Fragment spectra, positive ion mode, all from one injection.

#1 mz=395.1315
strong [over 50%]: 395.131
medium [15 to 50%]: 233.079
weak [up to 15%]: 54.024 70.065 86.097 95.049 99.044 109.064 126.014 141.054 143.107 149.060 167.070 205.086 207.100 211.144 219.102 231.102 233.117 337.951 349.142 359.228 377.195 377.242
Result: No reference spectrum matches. Formula: undetermined. Mass differences fit C6H10O5 to 233.079. Low-mass fragments fit 99.044 C5H7O2+, 70.065 C4H8N+. RT 2.8 min.

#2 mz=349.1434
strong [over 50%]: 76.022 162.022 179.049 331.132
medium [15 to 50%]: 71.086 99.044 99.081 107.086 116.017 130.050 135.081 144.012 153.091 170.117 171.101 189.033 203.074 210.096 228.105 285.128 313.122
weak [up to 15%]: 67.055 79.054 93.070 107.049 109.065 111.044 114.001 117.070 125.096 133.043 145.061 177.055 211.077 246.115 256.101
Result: Ion C14H25N2O6S+, likely [M+H]+ of C14H24N2O6S; structure open. Class: Carboxylic acids and derivatives. RT 2.8 min.
Ranked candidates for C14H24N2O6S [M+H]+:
  CCCCCC(=O)C(CC(=O)O)SCC(N)C(=O)NCC(=O)O (in silico) 0.10
  something else 0.90
Fragment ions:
  67.055 C5H7+
  71.086 C5H11+
  76.022 C2H6NS+
  79.054 C6H7+
  93.070 C7H9+
  99.044 C5H7O2+
  99.081 C6H11O+
  107.049 C7H7O+
  107.086 C8H11+
  109.065 C7H9O+
  111.044 C6H7O2+
  114.001 C4H4NOS+
  116.017 C4H6NOS+
  117.070 C9H9+
  125.096 C8H13O+
  130.050 C5H8NO3+
  133.043 C4H9N2OS+
  135.081 C9H11O+
  144.012 C5H6NO2S+
  145.061 C5H9N2O3+
  153.091 C9H13O2+
  162.022 C5H8NO3S+
  170.117 C9H16NO2+
  171.101 C9H15O3+
  177.055 C10H9O3+
  203.074 C9H15O3S+
  210.096 C11H16NOS+
  228.105 C11H18NO2S+
  256.101 C12H18NO3S+ (C2H7NO3 lost)
  285.128 C13H21N2O3S+ (CH2O2 + H2O lost)
  313.122 C14H21N2O4S+ (2 H2O lost)
  331.132 C14H23N2O5S+ (H2O lost)

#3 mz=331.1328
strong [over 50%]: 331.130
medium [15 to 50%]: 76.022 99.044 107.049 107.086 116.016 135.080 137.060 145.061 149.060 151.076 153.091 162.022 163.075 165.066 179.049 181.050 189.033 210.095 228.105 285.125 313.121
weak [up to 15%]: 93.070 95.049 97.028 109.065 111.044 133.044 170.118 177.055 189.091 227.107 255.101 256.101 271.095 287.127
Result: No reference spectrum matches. Formula candidates: C14H23N2O5S+, score 0.42. Mass differences fit C2H5NO2 to 256.101. Low-mass fragments fit 170.118 C9H16NO2+, 151.076 C9H11O2+, 145.061 C5H9N2O3+, 111.044 C6H7O2+, 109.065 C7H9O+, 107.086 C8H11+, 107.049 C7H7O+, 99.044 C5H7O2+, 97.028 C5H5O2+, 95.049 C6H7O+, 93.070 C7H9+. RT 2.8 min.

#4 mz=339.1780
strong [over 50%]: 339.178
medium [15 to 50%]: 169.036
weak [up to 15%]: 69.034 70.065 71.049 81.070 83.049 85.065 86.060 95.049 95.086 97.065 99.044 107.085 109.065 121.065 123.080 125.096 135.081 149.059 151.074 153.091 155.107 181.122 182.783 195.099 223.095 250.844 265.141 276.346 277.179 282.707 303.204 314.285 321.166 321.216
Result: Ion C16H28NaO6+, likely [M+Na]+ of C16H28O6; structure open. This scan alone may not settle the call. RT 2.8 min.
Ranked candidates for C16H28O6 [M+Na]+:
  CCCC(O)CC1CC(O)C=CC(O)C(O)C(C)(C)C(=O)O1 0.10
  something else 0.90
Fragment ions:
  69.034 C4H5O+
  71.049 C4H7O+
  81.070 C6H9+
  83.049 C5H7O+
  85.065 C5H9O+
  95.049 C6H7O+
  95.086 C7H11+
  97.065 C6H9O+
  99.044 C5H7O2+
  107.085 C8H11+
  109.065 C7H9O+
  121.065 C8H9O+
  123.080 C8H11O+
  125.096 C8H13O+
  135.081 C9H11O+
  149.059 C9H9O2+
  153.091 C9H13O2+
  155.107 C9H15O2+
  181.122 C11H17O2+
  195.099 C9H16NaO3+
  223.095 C10H16NaO4+
  265.141 C13H22NaO4+ (C3H6O2 lost)
  321.166 C16H26NaO5+ (H2O lost)
  339.178 C16H28NaO6+ (precursor)

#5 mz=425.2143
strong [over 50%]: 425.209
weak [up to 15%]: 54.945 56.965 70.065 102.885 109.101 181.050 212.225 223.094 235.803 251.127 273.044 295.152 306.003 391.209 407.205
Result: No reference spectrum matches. Formula: undetermined. Mass differences fit H2O to 407.205. Low-mass fragments fit 109.101 C8H13+, 70.065 C4H8N+. RT 2.8 min.

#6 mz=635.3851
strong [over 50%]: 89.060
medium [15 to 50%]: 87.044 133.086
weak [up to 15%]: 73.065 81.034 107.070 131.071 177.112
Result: Likely HO-PEG14-OH, OCCOCCOCCOCCOCCOCCOCCOCCOCCOCCOCCOCCOCCOCCO (C28H58O15, [M+H]+). Class: Organooxygen compounds. RT 2.8 min.
Ranked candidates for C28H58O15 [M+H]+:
  HO-PEG14-OH, OCCOCCOCCOCCOCCOCCOCCOCCOCCOCCOCCOCCOCCOCCO 0.83
  something else 0.17
Fragment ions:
  87.044 C4H7O2+
  89.060 C4H9O2+ from *CCOCCO
  133.086 C6H13O3+ from *CCOCCOCCO
  177.112 C8H17O4+ from *CCOCCOCCOCCO

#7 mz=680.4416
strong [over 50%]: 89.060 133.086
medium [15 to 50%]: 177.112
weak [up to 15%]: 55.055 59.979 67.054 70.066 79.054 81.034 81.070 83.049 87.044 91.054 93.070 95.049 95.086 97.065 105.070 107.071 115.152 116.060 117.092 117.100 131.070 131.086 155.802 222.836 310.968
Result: [M+NH4]+ of C30H62O15; a weak lead is OCCOCCOCCOCCOCCOCCOCCCCOCCOCCOCCOCCOCCOCCOCCO or something close to it. Class: Organooxygen compounds. RT 2.9 min.
Ranked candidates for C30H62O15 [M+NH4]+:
  CCOCCOCCOCCOCCOCCOCCOCCOCCOCCOCCOCCOCCOCCOCCO 0.30
  OCCOCCOCCOCCOCCOCCOCCCCOCCOCCOCCOCCOCCOCCOCCO 0.17
  something else 0.53
Fragment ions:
  55.055 C4H7+
  79.054 C6H7+
  81.034 C5H5O+
  81.070 C6H9+
  83.049 C5H7O+
  87.044 C4H7O2+
  89.060 C4H9O2+
  91.054 C7H7+
  93.070 C7H9+
  95.049 C6H7O+
  95.086 C7H11+
  97.065 C6H9O+
  105.070 C8H9+
  107.071 C4H11O3+
  131.070 C6H11O3+
  131.086 C10H11+
  133.086 C6H13O3+
  177.112 C8H17O4+

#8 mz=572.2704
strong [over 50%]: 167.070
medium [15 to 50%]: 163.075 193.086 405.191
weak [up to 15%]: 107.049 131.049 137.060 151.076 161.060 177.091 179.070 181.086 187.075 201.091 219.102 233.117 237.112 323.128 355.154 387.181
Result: [M+NH4]+ of C27H38O12; a weak lead is Ssioriside, COc1cc(CC(CO)C(COC2OCC(O)C(O)C2O)Cc2cc(OC)c(O)c(OC)c2)cc(OC)c1O or something close to it. RT 2.9 min.
Ranked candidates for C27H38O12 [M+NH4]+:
  Ssioriside, COc1cc(CC(CO)C(COC2OCC(O)C(O)C2O)Cc2cc(OC)c(O)c(OC)c2)cc(OC)c1O 0.69
  something else 0.31
Fragment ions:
  131.049 C9H7O+
  151.076 C9H11O2+
  161.060 C10H9O2+
  163.075 C10H11O2+
  167.070 C9H11O3+
  179.070 C10H11O3+
  181.086 C10H13O3+
  193.086 C11H13O3+
  233.117 C14H17O3+
  237.112 C13H17O4+
  405.191 C22H29O7+

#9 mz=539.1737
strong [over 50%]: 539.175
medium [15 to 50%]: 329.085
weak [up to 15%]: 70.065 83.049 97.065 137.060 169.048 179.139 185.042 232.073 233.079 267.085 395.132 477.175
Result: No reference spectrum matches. Formula: undetermined. Low-mass fragments fit 137.060 C8H9O2+, 97.065 C6H9O+, 83.049 C5H7O+, 70.065 C4H8N+. RT 2.9 min.

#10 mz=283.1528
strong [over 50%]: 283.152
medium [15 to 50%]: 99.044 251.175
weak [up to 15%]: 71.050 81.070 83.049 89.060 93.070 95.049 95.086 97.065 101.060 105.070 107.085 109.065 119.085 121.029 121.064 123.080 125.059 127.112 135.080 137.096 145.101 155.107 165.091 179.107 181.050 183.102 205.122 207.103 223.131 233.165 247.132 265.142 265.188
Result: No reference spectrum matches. Formula: undetermined. Mass differences fit H2O to 265.142, C2H4O2 to 223.131, C6H10O4 to 137.096. Low-mass fragments fit 155.107 C9H15O2+, 145.101 C11H13+, 137.096 C9H13O+, 135.080 C9H11O+, 127.112 C8H15O+, 123.080 C8H11O+, 119.085 C9H11+, 109.065 C7H9O+, 107.085 C8H11+, 101.060 C5H9O2+, 99.044 C5H7O2+, 97.065 C6H9O+, 95.086 C7H11+, 95.049 C6H7O+, 93.070 C7H9+, 89.060 C4H9O2+, 83.049 C5H7O+, 81.070 C6H9+, 71.050 C4H7O+. RT 2.9 min.

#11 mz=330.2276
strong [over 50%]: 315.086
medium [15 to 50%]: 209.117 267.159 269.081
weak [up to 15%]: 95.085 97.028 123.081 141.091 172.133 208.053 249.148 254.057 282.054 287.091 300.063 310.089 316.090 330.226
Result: Composition C17H32NO5+; not identified further. This scan alone may not settle the call. Some main peaks are unassigned, so the spectrum may be mixed. RT 2.9 min.

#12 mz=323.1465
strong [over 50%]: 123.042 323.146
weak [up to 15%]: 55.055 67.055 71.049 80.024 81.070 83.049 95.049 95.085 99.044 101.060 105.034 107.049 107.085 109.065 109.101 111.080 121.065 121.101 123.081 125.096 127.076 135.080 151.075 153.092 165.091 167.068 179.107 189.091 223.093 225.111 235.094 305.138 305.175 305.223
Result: Ion C15H24NaO6+, likely [M+Na]+ of C15H24O6; structure open. RT 2.9 min.
Fragment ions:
  55.055 C4H7+
  67.055 C5H7+
  71.049 C4H7O+
  81.070 C6H9+
  83.049 C5H7O+
  95.049 C6H7O+
  95.085 C7H11+
  99.044 C5H7O2+
  101.060 C5H9O2+
  105.034 C7H5O+
  107.049 C7H7O+
  107.085 C8H11+
  109.065 C7H9O+
  109.101 C8H13+
  111.080 C7H11O+
  121.065 C8H9O+
  121.101 C9H13+
  123.042 C5H8NaO2+
  123.081 C8H11O+
  125.096 C8H13O+
  127.076 C7H11O2+
  135.080 C9H11O+
  151.075 C9H11O2+
  153.092 C9H13O2+
  165.091 C10H13O2+
  167.068 C7H12NaO3+
  179.107 C11H15O2+
  189.091 C12H13O2+
  235.094 C11H16NaO4+ (C4H8O2 lost)
  323.146 C15H24NaO6+ (precursor)

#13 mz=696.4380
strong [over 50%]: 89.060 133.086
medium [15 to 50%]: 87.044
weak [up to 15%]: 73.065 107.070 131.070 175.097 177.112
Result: Likely HO-PEG15-OH, OCCOCCOCCOCCOCCOCCOCCOCCOCCOCCOCCOCCOCCOCCOCCO (C30H62O16, [M+NH4]+). Class: Organooxygen compounds. RT 2.9 min.
Ranked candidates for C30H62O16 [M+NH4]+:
  HO-PEG15-OH, OCCOCCOCCOCCOCCOCCOCCOCCOCCOCCOCCOCCOCCOCCOCCO 0.89
  something else 0.11
Fragment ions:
  87.044 C4H7O2+
  89.060 C4H9O2+ from *CCOCCO
  131.070 C6H11O3+
  133.086 C6H13O3+ from *CCOCCOCCO
  177.112 C8H17O4+ from *CCOCCOCCOCCO

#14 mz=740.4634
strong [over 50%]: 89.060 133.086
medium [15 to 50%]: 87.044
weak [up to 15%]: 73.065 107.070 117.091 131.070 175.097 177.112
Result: Likely HO-PEG16-OH, OCCOCCOCCOCCOCCOCCOCCOCCOCCOCCOCCOCCOCCOCCOCCOCCO (C32H66O17, [M+NH4]+). Class: Organooxygen compounds. RT 2.9 min.
Ranked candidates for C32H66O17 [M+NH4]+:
  HO-PEG16-OH, OCCOCCOCCOCCOCCOCCOCCOCCOCCOCCOCCOCCOCCOCCOCCOCCO 0.84
  something else 0.16
Fragment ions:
  87.044 C4H7O2+
  89.060 C4H9O2+ from *CCOCCO
  131.070 C6H11O3+
  133.086 C6H13O3+ from *CCOCCOCCO
  177.112 C8H17O4+ from *CCOCCOCCOCCO

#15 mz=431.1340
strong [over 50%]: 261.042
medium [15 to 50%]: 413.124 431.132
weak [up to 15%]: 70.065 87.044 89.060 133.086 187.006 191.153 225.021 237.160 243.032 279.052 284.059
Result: Composition C22H23O9+; not identified further. This scan alone may not settle the call. Some main peaks are unassigned, so the spectrum may be mixed. RT 2.9 min.

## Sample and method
Organism or sample type: Homo sapiens
Instrument: Q Exactive
Time: day 1
Method: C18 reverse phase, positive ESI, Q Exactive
Treatment: bacteriophage therapy with antibiotics
Material: saliva swab
Clinical group: Staphylococcus aureus device infection
Extract: methanol-water (4:1)
Title: Bacteriophage
Repository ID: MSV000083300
